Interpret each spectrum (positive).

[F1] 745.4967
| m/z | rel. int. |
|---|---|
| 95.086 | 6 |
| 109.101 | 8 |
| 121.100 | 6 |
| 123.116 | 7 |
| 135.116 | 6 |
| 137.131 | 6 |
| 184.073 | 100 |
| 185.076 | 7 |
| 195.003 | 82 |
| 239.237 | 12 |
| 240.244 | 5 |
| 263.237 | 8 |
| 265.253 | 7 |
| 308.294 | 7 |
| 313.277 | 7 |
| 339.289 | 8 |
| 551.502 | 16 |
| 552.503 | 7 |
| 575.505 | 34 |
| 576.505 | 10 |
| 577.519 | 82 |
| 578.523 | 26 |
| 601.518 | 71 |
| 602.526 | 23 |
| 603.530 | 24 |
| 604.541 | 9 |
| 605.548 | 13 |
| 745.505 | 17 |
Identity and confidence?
Small ions: 135.116 C10H15+, 109.101 C8H13+, 95.086 C7H11+. RT = 573 s

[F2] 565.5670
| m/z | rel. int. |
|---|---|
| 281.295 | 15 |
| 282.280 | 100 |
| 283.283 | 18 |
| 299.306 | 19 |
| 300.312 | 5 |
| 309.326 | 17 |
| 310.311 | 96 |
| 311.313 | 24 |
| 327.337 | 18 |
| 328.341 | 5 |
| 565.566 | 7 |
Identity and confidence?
[M+H]+ of C36H72N2O2; a weak lead is N-[2-(hexadecanoylamino)ethyl]octadecanamide, CCCCCCCCCCCCCCCCCC(=O)NCCNC(=O)CCCCCCCCCCCCCCC or something close to it. Estimated probability 0.52. RT = 598 s.
Fragment ions: 565.566 C36H73N2O2+ (precursor); 327.337 C20H43N2O+; 310.311 C20H40NO+; 309.326 C20H41N2+; 299.306 C18H39N2O+; 282.280 C18H36NO+; 281.295 C18H37N2+
Candidates for C36H72N2O2 [M+H]+, with the chance of each: N-[2-(hexadecanoylamino)ethyl]octadecanamide, CCCCCCCCCCCCCCCCCC(=O)NCCNC(=O)CCCCCCCCCCCCCCC 0.43; none of these 0.57

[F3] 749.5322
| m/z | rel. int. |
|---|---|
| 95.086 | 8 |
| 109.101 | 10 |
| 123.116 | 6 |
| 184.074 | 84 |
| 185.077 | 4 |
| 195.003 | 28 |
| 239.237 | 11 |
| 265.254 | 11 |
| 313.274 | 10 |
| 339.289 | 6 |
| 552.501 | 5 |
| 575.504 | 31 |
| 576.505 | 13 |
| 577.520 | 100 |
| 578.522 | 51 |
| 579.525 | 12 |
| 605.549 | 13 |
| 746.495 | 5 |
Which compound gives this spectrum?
Small ions: 109.101 C8H13+, 95.086 C7H11+. RT = 575 s

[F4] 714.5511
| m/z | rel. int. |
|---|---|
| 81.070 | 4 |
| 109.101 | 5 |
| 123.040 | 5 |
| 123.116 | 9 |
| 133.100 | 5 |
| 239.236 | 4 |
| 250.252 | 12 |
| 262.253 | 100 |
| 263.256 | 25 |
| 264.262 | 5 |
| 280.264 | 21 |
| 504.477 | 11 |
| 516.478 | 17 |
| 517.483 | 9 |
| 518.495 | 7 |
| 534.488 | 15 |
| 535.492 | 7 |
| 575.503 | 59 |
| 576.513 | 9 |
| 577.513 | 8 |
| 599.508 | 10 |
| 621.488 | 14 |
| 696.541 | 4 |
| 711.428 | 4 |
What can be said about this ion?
Tentatively the lipid HexCer 34:2;O3 (C40H75NO9, [M+H]+). Estimated probability 0.53. RT = 600 s.
Fragment ions: 696.541 C40H74NO8+ (H2O lost); 575.503 C37H67O4+ (C3H9NO5 lost); 534.488 C34H64NO3+ (C6H12O6 lost); 518.495 C34H64NO2+ (C6H12O7 lost); 517.483 C31H65O5+ (C9H11NO4 lost); 516.478 C34H62NO2+ (C6H14O7 lost); 504.477 C33H62NO2+; 280.264 C18H34NO+; 262.253 C18H32N+; 250.252 C17H32N+; 239.236 C16H31O+; 133.100 C10H13+; 123.116 C9H15+; 109.101 C8H13+; 81.070 C6H9+

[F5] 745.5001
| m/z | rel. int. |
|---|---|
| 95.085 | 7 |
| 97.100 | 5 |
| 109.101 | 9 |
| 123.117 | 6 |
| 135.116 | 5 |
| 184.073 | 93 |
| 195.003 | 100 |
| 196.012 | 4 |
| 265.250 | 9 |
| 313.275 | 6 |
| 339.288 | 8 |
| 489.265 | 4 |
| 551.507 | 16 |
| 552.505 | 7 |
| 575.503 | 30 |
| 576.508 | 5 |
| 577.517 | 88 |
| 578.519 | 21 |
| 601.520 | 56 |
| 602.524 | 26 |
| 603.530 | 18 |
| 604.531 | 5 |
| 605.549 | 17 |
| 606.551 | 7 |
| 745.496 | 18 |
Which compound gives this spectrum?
Small ions: 135.116 C10H15+, 123.117 C9H15+, 109.101 C8H13+, 95.085 C7H11+. RT = 589 s

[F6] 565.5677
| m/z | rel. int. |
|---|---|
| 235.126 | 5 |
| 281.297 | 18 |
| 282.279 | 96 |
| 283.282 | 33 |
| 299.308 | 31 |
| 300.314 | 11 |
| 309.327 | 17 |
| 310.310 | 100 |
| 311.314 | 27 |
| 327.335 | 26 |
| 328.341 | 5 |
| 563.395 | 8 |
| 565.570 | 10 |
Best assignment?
[M+H]+ of C36H72N2O2; a weak lead is N-[2-(hexadecanoylamino)ethyl]octadecanamide, CCCCCCCCCCCCCCCCCC(=O)NCCNC(=O)CCCCCCCCCCCCCCC or something close to it. Likely class: Fatty Acyls. Estimated probability 0.52. RT = 586 s.
Fragment ions: 565.570 C36H73N2O2+ (precursor); 310.310 C20H40NO+; 309.327 C20H41N2+; 282.279 C18H36NO+
Candidates for C36H72N2O2 [M+H]+, with the chance of each: N-[2-(hexadecanoylamino)ethyl]octadecanamide, CCCCCCCCCCCCCCCCCC(=O)NCCNC(=O)CCCCCCCCCCCCCCC 0.43; none of these 0.57

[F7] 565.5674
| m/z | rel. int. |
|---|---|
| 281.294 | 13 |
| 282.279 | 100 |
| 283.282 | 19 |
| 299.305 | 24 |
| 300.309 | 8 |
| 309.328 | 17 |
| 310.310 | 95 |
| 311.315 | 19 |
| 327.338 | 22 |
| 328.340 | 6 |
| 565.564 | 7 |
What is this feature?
Ion formula probably C36H73N2O2+. The call may need more than this one scan. Estimated probability 0.83. RT = 592 s.
Fragment ions: 565.564 C36H73N2O2+ (precursor); 327.338 C20H43N2O+; 310.310 C20H40NO+; 299.305 C18H39N2O+; 282.279 C18H36NO+
Candidates for C36H72N2O2 [M+H]+, with the chance of each: N-[2-(hexadecanoylamino)ethyl]octadecanamide, CCCCCCCCCCCCCCCCCC(=O)NCCNC(=O)CCCCCCCCCCCCCCC 0.11; CCCCCCCCCCCCCCCC(=O)NCCN(CC)C(=O)CCCCCCCCCCCCCCC (in silico) 0.05; none of these 0.84

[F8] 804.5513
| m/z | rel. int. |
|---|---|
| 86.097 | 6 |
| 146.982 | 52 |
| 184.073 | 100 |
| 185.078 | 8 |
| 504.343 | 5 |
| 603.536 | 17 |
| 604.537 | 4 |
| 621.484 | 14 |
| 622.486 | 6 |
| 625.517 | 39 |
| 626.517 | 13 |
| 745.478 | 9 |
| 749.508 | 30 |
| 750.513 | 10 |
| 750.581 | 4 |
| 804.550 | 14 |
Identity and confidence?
Likely the lipid PC 38:7 (C46H78NO8P, [M+H]+). This scan alone may not settle the call. Estimated probability 0.86. RT = 581 s.
Fragment ions: 804.550 C46H79NO8P+ (precursor); 745.478 C43H70O8P+ (C3H9N lost); 621.484 C34H70O7P+ (C12H9NO lost); 603.536 C39H71O4+; 184.073 C5H15NO4P+; 86.097 C5H12N+

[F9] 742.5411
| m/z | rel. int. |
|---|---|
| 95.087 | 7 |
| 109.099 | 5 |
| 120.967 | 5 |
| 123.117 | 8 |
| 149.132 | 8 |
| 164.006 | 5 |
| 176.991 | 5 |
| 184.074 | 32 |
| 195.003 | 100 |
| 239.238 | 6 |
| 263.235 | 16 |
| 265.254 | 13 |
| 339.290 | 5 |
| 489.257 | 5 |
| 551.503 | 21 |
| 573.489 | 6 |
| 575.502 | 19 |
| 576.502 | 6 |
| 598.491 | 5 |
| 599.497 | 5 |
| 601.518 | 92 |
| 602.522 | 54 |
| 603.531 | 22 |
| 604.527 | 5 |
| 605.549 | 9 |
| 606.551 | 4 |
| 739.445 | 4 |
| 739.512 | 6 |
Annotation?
Ion formula probably C41H77NO8P+. RT = 573 s

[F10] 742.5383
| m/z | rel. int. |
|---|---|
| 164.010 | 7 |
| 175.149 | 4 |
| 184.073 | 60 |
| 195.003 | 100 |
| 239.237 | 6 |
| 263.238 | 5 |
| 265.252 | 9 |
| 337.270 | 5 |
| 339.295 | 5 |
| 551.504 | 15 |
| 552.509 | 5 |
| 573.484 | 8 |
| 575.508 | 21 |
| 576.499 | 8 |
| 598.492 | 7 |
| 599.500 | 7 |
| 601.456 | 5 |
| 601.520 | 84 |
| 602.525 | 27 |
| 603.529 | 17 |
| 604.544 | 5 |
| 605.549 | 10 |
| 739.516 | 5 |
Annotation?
Ion formula probably C41H77NO8P+. Likely class: Glycerophospholipids. Estimated probability 0.84. RT = 571 s.
Fragment ions: 605.549 C39H73O4+ (C2H4NO4P lost); 601.520 C39H69O4+ (C2H8NO4P lost); 576.499 C36H66NO4+ (C5H11O4P lost); 575.508 C40H65NO+•; 551.504 C35H67O4+ (C6H10NO4P lost); 265.252 C18H33O+; 263.238 C18H31O+; 239.237 C16H31O+; 184.073 C5H15NO4P+; 164.010 C4H7NO4P+

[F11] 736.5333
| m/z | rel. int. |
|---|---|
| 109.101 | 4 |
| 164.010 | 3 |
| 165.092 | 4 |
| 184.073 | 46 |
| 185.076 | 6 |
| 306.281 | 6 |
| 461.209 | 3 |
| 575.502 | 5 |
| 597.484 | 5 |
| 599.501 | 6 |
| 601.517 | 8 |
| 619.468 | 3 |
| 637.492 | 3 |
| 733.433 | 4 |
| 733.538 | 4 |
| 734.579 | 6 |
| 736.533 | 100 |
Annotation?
Small ions: 165.092 C10H13O2+, 109.101 C8H13+. RT = 603 s

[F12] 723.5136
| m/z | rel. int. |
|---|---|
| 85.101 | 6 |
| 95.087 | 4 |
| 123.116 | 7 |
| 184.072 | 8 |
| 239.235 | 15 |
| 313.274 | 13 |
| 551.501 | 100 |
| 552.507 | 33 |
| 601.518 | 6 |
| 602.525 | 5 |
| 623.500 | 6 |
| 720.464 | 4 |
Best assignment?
Small ions: 123.116 C9H15+, 85.101 C6H13+. RT = 561 s

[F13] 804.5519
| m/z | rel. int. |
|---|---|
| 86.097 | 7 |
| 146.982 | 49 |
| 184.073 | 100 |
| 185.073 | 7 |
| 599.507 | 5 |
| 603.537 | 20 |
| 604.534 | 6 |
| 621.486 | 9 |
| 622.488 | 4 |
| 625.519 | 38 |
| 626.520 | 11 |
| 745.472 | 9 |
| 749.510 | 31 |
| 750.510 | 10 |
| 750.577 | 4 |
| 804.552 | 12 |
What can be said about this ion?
Likely the lipid PC 38:7 (C46H78NO8P, [M+H]+). This scan alone may not settle the call. Estimated probability 0.82. RT = 585 s.
Fragment ions: 804.552 C46H79NO8P+ (precursor); 749.510 C43H74O8P+ (C3H5N lost); 625.519 C41H69O4+ (C5H10NO4P lost); 184.073 C5H15NO4P+; 86.097 C5H12N+

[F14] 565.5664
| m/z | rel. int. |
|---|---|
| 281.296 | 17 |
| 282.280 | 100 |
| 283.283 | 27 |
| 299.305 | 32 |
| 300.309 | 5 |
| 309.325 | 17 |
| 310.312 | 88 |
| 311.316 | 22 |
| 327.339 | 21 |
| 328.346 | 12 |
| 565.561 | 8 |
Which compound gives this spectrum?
[M+H]+ of C36H72N2O2; a weak lead is N-[2-(hexadecanoylamino)ethyl]octadecanamide, CCCCCCCCCCCCCCCCCC(=O)NCCNC(=O)CCCCCCCCCCCCCCC or something close to it. Likely class: Fatty Acyls. Estimated probability 0.52. RT = 587 s.
Fragment ions: 565.561 C36H73N2O2+ (precursor); 310.312 C20H40NO+; 309.325 C20H41N2+; 299.305 C18H39N2O+; 282.280 C18H36NO+; 281.296 C18H37N2+
Candidates for C36H72N2O2 [M+H]+, with the chance of each: N-[2-(hexadecanoylamino)ethyl]octadecanamide, CCCCCCCCCCCCCCCCCC(=O)NCCNC(=O)CCCCCCCCCCCCCCC 0.43; none of these 0.57

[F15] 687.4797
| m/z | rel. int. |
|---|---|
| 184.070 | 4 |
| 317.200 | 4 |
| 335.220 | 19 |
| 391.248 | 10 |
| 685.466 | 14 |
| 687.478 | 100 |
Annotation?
Ion formula probably C38H70O8P+. What was isolated is the M+2 isotope of that ion. RT = 542 s

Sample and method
Source given for the study: food metagenome
Acquired on: maXis
Extract: ethanol
Material: food and beverage
Method: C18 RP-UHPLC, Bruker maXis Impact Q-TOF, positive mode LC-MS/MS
Dataset: Global Foodomics dataset 3500
MassIVE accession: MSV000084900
